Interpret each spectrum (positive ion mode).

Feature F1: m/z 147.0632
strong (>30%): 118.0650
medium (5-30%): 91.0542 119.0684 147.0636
Formula: undetermined. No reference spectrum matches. It comes off at 54 s.

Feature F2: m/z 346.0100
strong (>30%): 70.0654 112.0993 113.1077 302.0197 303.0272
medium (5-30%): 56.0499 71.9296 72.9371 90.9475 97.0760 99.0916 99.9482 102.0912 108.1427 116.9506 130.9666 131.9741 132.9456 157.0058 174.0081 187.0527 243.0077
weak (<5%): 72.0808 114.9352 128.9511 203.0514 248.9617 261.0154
Probably not a sample metabolite as such: iron adduct ion, FeC10H14N2O8+. It comes off at 56 s.

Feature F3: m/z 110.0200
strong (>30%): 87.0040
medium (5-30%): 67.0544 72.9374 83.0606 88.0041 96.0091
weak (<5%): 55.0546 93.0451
Probably not a sample metabolite as such: magnesium adduct ion, MgC2H4N3O+. A better scan would help confirm this. It comes off at 57 s.

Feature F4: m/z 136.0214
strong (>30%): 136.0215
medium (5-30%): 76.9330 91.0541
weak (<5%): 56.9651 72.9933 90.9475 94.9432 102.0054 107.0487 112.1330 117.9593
Likely inorganic or metal-containing ion. It comes off at 60 s.

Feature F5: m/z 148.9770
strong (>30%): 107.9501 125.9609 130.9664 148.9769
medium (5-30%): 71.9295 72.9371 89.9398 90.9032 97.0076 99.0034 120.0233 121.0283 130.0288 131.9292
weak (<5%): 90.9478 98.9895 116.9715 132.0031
Likely inorganic or metal-containing ion. It comes off at 61 s.

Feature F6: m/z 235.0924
strong (>30%): 102.0549 [C4H8NO2+ (*CCNCC(=O)O)] 132.0654 [C5H10NO3+] 160.0605 [C6H10NO4+ (*CCN(CC(=O)O)CC(=O)O)]
medium (5-30%): 56.0499 [C3H6N+] 189.0873 [C7H13N2O4+ (CH2O2 lost)] 193.9293 217.0813 [C8H13N2O5+ (H2O lost)] 235.0932 [precursor]
Likely Ethylenediaminetriacetic acid, O=C(O)CNCCN(CC(=O)O)CC(=O)O (C8H14N2O6, [M+H]+). Likely class: Carboxylic acids and derivatives. It comes off at 65 s.
Chance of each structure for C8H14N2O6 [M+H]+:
  Ethylenediaminetriacetic acid, O=C(O)CNCCN(CC(=O)O)CC(=O)O (71%)
  something else (29%)

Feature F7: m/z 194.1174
strong (>30%): 135.0438 [C8H7O2+ (C3H9N lost)] 194.1173 [precursor]
medium (5-30%): 58.0656 [C3H8N+]
weak (<5%): 107.0489 [C7H7O+ (C4H9NO lost)]
[M]+ of C11H16NO2; a weak lead is (4-carboxyphenyl)methyl-trimethylazanium, C[N+](C)(C)Cc1ccc(C(=O)O)cc1 or something close to it. It comes off at 67 s.
Chance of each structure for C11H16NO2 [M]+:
  (4-carboxyphenyl)methyl-trimethylazanium, C[N+](C)(C)Cc1ccc(C(=O)O)cc1 (39%)
  (3-carboxyphenyl)methyl-trimethylazanium, C[N+](C)(C)Cc1cccc(C(=O)O)c1 (6%)
  something else (55%)

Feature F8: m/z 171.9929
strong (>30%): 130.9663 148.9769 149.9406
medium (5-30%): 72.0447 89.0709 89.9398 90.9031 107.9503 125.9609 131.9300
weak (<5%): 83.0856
Likely inorganic or metal-containing ion. It comes off at 68 s.

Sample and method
Source: Homo sapiens
Acquired on: Q Exactive
Sampling clock time: 17:20
Material: blood plasma
Time: Visit2
Extract: methanol-water (4:1)
Method: C18 positive mode Q Exactive
Clinical group: sleep deprivation
Study: ONR Primary - Human-Plasma
MassIVE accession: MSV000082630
